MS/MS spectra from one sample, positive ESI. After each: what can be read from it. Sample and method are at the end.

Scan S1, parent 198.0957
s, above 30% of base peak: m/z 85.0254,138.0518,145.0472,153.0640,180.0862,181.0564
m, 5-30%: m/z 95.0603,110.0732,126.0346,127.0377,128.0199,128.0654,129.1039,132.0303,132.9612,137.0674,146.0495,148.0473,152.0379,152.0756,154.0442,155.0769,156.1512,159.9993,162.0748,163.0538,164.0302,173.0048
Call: Neutral losses: 2 H2O to 162.0748. No confident formula. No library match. Retention time: 17 s.

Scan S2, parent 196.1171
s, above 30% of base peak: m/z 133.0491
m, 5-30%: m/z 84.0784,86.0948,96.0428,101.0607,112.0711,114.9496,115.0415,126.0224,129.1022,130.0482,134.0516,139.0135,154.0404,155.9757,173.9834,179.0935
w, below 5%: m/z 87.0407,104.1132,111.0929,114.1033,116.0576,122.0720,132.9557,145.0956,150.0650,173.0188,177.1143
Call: Best ion formula, uncertain: C7H18NO5+. A better scan would help confirm this. Retention time: 47 s.

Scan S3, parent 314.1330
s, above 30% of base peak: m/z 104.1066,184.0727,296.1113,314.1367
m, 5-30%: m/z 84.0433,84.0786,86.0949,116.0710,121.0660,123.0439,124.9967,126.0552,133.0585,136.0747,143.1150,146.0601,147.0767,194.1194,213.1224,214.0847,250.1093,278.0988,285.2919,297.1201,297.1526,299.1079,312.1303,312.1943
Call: Low-mass fragments fit 126.0552 C6H8NO2+, 116.0710 C5H10NO2+, 104.1066 C5H14NO+. Often a marker: 104.1066 (choline); isomers are possible. No confident formula. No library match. Retention time: 49 s.

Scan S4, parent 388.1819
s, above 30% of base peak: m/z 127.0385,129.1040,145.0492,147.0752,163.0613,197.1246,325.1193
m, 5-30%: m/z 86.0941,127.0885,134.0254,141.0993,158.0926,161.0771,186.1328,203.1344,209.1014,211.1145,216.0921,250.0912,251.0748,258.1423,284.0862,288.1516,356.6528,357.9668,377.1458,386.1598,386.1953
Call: Ion formula C14H30NO11+; adduct and structure open. Retention time: 52 s.

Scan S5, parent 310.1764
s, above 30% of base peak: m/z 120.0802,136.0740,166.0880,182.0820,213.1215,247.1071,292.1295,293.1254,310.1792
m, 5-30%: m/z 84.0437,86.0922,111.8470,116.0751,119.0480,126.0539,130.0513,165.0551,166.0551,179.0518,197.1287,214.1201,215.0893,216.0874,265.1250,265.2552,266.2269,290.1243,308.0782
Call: Low-mass fragments fit 120.0802 C8H10N+, 84.0437 C4H6NO+. Often a marker: 120.0802 (phenylalanine immonium), 84.0437 (glutamate or glutamine fragment); isomers are possible. No confident formula. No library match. Retention time: 65 s.

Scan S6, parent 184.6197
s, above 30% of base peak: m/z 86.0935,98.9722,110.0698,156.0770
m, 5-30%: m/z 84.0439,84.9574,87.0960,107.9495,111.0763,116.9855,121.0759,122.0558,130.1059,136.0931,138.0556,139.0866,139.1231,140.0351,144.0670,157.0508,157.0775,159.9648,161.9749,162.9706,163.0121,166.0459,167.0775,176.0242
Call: No confident formula. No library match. Retention time: 66 s.

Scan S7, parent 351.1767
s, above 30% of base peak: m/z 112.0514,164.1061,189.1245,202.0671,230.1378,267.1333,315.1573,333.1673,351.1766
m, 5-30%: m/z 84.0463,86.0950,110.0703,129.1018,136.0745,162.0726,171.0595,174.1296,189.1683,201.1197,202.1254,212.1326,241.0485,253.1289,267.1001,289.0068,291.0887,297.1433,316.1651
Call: Best ion formula, uncertain: C14H27N2O8+. Retention time: 79 s.

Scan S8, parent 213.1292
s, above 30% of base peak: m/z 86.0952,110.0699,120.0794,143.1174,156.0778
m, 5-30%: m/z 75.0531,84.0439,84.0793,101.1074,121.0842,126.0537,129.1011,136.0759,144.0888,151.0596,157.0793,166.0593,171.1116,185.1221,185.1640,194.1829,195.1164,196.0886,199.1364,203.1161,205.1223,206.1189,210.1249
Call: No confident formula. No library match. Retention time: 105 s.

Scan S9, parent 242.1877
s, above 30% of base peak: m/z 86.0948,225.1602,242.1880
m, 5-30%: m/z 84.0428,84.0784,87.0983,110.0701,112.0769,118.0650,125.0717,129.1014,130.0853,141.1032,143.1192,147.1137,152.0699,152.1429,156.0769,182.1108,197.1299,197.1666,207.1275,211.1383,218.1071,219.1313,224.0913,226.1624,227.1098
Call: Neutral losses: NH3 to 225.1602, CH3NO to 197.1666, C2H7N to 197.1299. Low-mass fragments fit 152.1429 C10H18N+. No confident formula. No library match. Retention time: 106 s.

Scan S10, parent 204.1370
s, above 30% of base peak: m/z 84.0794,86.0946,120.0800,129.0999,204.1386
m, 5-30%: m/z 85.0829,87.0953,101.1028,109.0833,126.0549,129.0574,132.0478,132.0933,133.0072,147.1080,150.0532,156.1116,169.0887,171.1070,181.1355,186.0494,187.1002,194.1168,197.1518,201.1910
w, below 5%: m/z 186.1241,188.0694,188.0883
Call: Low-mass fragments fit 120.0800 C8H10N+. Often a marker: 120.0800 (phenylalanine immonium); isomers are possible. No confident formula. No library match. Retention time: 138 s.

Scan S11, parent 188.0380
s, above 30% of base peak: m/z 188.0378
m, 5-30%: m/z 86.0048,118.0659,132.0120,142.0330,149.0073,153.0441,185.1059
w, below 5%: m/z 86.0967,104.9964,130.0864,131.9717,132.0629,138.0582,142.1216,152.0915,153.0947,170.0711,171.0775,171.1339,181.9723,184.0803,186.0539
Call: Neutral losses: CH2O2 to 142.0330. No confident formula. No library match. Retention time: 154 s.

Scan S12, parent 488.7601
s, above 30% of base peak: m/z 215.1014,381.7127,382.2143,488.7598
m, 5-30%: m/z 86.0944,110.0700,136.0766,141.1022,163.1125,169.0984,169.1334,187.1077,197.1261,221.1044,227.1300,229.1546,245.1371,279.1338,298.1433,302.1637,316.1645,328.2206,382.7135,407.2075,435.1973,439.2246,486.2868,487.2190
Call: Low-mass fragments fit 163.1125 C11H15O+, 141.1022 C7H13N2O+. No confident formula. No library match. Retention time: 155 s.

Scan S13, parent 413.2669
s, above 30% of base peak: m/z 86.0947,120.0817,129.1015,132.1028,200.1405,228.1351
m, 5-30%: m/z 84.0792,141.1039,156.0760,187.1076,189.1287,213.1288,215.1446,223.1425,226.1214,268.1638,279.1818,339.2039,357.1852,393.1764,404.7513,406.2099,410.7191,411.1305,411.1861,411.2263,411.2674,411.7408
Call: Low-mass fragments fit 156.0760 C6H10N3O2+. No confident formula. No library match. Retention time: 166 s.

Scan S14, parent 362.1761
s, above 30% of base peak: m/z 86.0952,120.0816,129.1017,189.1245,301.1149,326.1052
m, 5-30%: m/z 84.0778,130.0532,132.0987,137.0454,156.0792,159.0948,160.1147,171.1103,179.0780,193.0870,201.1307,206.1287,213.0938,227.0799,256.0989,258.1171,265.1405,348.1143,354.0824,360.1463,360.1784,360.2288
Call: Neutral losses: C8H13NO5 to 159.0948. No confident formula. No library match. Retention time: 173 s.

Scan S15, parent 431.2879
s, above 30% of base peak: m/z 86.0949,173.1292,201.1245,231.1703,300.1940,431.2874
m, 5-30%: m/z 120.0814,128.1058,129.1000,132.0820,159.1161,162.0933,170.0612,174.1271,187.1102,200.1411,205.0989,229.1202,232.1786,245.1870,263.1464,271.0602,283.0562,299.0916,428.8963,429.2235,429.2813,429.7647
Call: Low-mass fragments fit 174.1271 C12H16N+, 159.1161 C12H15+, 120.0814 C8H10N+. Often a marker: 120.0814 (phenylalanine immonium); isomers are possible. No confident formula. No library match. Retention time: 178 s.

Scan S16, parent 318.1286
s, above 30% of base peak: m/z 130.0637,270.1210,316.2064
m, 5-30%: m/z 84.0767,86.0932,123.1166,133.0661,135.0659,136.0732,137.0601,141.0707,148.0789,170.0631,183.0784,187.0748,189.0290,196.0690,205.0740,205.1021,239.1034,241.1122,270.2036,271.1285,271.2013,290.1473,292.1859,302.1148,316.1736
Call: Low-mass fragments fit 123.1166 C9H15+. No confident formula. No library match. Retention time: 183 s.

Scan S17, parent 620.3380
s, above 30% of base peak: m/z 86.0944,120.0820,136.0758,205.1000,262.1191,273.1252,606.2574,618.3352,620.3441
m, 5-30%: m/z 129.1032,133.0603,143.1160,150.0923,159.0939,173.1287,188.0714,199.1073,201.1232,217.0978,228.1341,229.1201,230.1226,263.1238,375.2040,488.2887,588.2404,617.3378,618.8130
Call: Low-mass fragments fit 136.0758 C8H10NO+. Often a marker: 136.0758 (tyrosine immonium); isomers are possible. No confident formula. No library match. Retention time: 187 s.

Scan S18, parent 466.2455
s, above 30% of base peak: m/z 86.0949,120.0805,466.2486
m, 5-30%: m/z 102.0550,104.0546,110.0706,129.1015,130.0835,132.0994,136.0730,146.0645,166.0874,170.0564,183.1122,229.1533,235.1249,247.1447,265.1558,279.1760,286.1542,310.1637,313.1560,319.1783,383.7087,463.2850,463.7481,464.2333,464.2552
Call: Low-mass fragments fit 120.0805 C8H10N+, 110.0706 C5H8N3+, 102.0550 C4H8NO2+. Often a marker: 120.0805 (phenylalanine immonium), 110.0706 (histidine immonium); isomers are possible. No confident formula. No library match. Retention time: 191 s.

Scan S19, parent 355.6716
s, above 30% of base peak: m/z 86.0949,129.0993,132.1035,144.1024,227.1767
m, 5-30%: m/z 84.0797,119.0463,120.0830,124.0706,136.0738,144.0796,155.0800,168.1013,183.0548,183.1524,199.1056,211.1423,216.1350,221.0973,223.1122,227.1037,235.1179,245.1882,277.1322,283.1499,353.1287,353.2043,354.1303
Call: Low-mass fragments fit 144.1024 C7H14NO2+, 84.0797 C5H10N+. Often a marker: 84.0797 (lysine or pipecolate immonium); isomers are possible. No confident formula. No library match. Retention time: 191 s.

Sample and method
Source: Mus musculus
MS platform: maXis
Run details: time: 11 months; antibiotics: none; treatment: normal chow diet; health: no IgA; genotype: Iga knockout; material: feces; extract: ethanol-water (9:1); method: reverse phase C18, ESI positive, maXis Impact HD; strain: C57Bl/6
Dataset: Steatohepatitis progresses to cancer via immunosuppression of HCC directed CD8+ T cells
